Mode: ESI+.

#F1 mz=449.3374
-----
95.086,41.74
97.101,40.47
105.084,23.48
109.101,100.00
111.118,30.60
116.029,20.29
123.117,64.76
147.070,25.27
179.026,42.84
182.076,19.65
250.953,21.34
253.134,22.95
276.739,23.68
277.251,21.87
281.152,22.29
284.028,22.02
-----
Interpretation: Best ion formula, uncertain: C26H45N2O4+. This scan alone may not settle the call. Observed at 4825 s.

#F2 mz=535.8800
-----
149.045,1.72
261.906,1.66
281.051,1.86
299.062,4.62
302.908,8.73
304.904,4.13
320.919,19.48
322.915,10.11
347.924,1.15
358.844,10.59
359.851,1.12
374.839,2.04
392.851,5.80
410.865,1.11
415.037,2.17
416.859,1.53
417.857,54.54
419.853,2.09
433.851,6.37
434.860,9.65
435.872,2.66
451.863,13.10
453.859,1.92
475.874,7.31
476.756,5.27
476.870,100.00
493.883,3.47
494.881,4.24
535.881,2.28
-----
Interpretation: Likely inorganic or metal-containing ion. (p = 0.80). Observed at 4832 s.

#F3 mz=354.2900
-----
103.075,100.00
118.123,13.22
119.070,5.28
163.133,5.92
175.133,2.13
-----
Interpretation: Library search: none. No confident formula. Small ions: 119.070 C5H11O3+, 118.123 C6H16NO+. Observed at 4839 s.

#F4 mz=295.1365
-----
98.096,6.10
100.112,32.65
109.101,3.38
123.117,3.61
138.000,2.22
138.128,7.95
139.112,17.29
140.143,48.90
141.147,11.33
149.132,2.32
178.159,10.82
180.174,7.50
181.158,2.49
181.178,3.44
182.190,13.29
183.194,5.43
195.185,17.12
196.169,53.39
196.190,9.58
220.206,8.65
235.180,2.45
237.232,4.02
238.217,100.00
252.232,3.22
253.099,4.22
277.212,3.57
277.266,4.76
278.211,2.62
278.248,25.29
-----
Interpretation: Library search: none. No confident formula. Small ions: 100.112 C6H14N+, 98.096 C6H12N+. Observed at 4842 s.

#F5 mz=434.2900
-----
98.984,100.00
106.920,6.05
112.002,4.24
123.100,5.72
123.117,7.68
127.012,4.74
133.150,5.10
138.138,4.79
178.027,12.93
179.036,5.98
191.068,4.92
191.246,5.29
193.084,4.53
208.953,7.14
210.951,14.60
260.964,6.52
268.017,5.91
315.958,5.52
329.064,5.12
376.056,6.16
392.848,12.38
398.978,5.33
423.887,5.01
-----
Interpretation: Best ion formula, uncertain: C25H40NO5+. This scan alone may not settle the call. Some main peaks are unassigned, so the spectrum may be mixed. Observed at 4850 s.

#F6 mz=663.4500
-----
356.389,1.95
439.204,4.12 <C26H32O4P+>
476.872,1.92
495.265,73.83 <C30H40O4P+>
551.328,100.00 <C34H48O4P+>
607.391,52.93 <C38H56O4P+ (loss of C4H8)>
663.455,11.67 <precursor>
-----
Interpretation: Likely Tris(2,4-di-tert-butylphenyl)phosphate, CC(C)(C)c1ccc(OP(=O)(Oc2ccc(C(C)(C)C)cc2C(C)(C)C)Oc2ccc(C(C)(C)C)cc2C(C)(C)C)c(C(C)(C)C)c1 (C42H63O4P, [M+H]+). Class: Organic phosphoric acids and derivatives. (p = 0.80). Observed at 4853 s.
Chance of each structure for C42H63O4P [M+H]+: Tris(2,4-di-tert-butylphenyl)phosphate, CC(C)(C)c1ccc(OP(=O)(Oc2ccc(C(C)(C)C)cc2C(C)(C)C)Oc2ccc(C(C)(C)C)cc2C(C)(C)C)c(C(C)(C)C)c1 0.80; tris(3,5-ditert-butylphenyl) phosphate, CC(C)(C)c1cc(OP(=O)(Oc2cc(C(C)(C)C)cc(C(C)(C)C)c2)Oc2cc(C(C)(C)C)cc(C(C)(C)C)c2)cc(C(C)(C)C)c1 0.04; not listed 0.16

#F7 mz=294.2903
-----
96.081,3.16
98.097,4.38 <C6H12N+>
99.092,2.19
100.112,7.89 <C6H14N+>
110.097,1.40
112.075,1.00
113.107,1.74
124.112,3.14
135.080,1.50
137.107,1.26
138.128,6.73 <C9H16N+>
139.129,2.12
140.143,100.00 <C9H18N+>
141.139,2.96
152.107,1.19
153.138,2.54
154.142,1.70
164.144,1.84
165.147,2.65
167.130,1.38
178.160,1.48
179.163,1.46
180.175,12.18 <C12H22N+>
182.190,43.65 <C12H24N+>
192.137,1.18
195.185,71.83 <C12H23N2+ (loss of C6H13N)>
197.201,2.80
234.184,2.78
235.175,1.08
237.232,31.62 <C15H29N2+ (loss of C3H7N)>
276.228,1.22
277.263,2.14
294.292,24.40 <precursor>
-----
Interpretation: C18H36N3+; most likely C18H35N3 as [M+H]+. No structure assigned. (p = 0.87). Observed at 4856 s.

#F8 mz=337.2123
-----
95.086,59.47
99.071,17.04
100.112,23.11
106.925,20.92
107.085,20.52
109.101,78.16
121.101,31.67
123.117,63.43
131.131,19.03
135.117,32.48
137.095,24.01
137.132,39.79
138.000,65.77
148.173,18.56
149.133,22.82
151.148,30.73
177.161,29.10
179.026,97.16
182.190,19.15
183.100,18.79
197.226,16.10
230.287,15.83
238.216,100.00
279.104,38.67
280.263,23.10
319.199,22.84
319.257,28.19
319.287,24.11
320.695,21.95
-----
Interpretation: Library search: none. No confident formula. Small ions: 151.148 C11H19+, 149.133 C11H17+, 137.132 C10H17+, 135.117 C10H15+, 123.117 C9H15+, 121.101 C9H13+, 109.101 C8H13+, 107.085 C8H11+, 100.112 C6H14N+, 95.086 C7H11+. Observed at 4862 s.

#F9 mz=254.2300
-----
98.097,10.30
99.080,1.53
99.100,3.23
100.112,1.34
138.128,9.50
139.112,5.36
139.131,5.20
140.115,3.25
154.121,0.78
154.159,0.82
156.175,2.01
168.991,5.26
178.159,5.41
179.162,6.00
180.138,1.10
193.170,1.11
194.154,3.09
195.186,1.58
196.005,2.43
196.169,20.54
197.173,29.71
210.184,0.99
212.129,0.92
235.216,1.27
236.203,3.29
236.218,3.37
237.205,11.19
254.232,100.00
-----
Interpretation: Best ion formula, uncertain: C15H29N2O+. What was isolated is the M+1 isotope of that ion. Observed at 4872 s.

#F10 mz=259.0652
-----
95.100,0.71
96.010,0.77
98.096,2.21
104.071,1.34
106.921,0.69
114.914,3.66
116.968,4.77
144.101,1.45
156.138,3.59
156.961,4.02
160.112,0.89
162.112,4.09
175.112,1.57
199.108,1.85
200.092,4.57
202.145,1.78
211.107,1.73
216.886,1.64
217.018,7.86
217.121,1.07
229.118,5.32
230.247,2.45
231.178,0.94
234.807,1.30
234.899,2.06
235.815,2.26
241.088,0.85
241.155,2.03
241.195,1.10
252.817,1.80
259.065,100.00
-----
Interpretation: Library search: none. No confident formula. Losses from the precursor: C3H6 to 217.018. Observed at 4878 s.

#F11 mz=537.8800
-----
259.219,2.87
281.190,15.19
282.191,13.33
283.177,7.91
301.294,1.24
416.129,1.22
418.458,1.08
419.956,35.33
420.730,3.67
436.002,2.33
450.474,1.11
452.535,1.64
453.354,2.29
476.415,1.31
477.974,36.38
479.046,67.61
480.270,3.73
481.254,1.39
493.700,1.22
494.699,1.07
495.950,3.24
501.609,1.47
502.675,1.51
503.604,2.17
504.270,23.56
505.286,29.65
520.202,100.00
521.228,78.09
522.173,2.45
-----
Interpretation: Likely inorganic or metal-containing ion. This scan alone may not settle the call. (p = 0.78). Observed at 4883 s.

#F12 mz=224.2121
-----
96.081,2.43
98.097,12.64 <C6H12N+>
100.112,8.60 <C6H14N+>
108.081,2.00
110.097,8.61 <C7H12N+>
112.112,7.99 <C7H14N+>
122.096,2.18
124.112,8.13 <C8H14N+>
125.107,20.88 <C7H13N2+ (loss of C6H13N)>
126.092,3.48
126.128,3.38
127.123,4.54 <C7H15N2+ (loss of C6H11N)>
136.112,2.00
138.128,7.26 <C9H16N+ (loss of C4H10N2)>
139.125,2.48
141.140,4.31
152.144,7.41 <C10H18N+ (loss of C3H8N2)>
153.139,7.08 <C9H17N2+ (loss of C4H9N)>
155.155,3.50
164.107,12.98
164.143,100.00 <C11H18N+ (loss of C2H8N2)>
165.139,6.95 <C10H17N2+ (loss of C3H9N)>
167.120,2.20
167.154,50.35 <C10H19N2+ (loss of C3H7N)>
167.994,3.57
178.124,2.23
181.170,13.46 <C11H21N2+ (loss of C2H5N)>
182.118,3.40
182.154,41.24
188.931,1.66
206.117,5.12
206.152,2.18
206.163,1.91
207.186,9.52 <C13H23N2+ (loss of NH3)>
-----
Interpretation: C13H26N3+; most likely C13H25N3 as [M+H]+. No structure assigned. (p = 0.87). Observed at 4883 s.
Chance of each structure for C13H25N3 [M+H]+: CC(C)C1N2CC3(C)CN1CC(C)(C2)C3N 0.11; not listed 0.89

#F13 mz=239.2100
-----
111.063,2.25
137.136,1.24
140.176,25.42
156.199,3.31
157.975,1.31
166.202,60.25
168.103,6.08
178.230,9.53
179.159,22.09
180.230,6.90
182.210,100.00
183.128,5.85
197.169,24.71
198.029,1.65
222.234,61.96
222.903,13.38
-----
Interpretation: Composition C14H27N2O+; not identified further. This scan alone may not settle the call. Some main peaks are unassigned, so the spectrum may be mixed. Observed at 4888 s.

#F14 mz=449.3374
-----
95.016,25.70
95.086,35.16 <C7H11+>
109.101,64.31 <C8H13+>
111.116,32.74 <C8H15+>
121.101,38.82 <C9H13+>
123.117,100.00 <C9H15+>
137.132,37.73 <C10H17+>
138.000,59.17
149.022,37.56 <C8H5O3+>
165.163,29.85 <C12H21+>
242.053,25.17
260.289,32.49
344.941,33.22
391.232,29.49
425.782,30.02
-----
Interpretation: Best ion formula, uncertain: C26H45N2O4+. This scan alone may not settle the call. (p = 0.76). Observed at 4888 s.

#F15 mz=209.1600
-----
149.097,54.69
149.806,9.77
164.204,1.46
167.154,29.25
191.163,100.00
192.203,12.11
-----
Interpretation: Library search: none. No confident formula. Observed at 4892 s.

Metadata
Organism or sample type: Homo sapiens
Acquired on: LTQ Orbitrap Velos
Preparation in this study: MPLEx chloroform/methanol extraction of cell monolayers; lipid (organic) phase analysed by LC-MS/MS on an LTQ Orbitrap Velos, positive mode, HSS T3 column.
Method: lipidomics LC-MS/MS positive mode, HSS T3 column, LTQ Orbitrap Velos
Treatment: mock infection
Time: 24 h
Material: primary human airway epithelial cells
Project: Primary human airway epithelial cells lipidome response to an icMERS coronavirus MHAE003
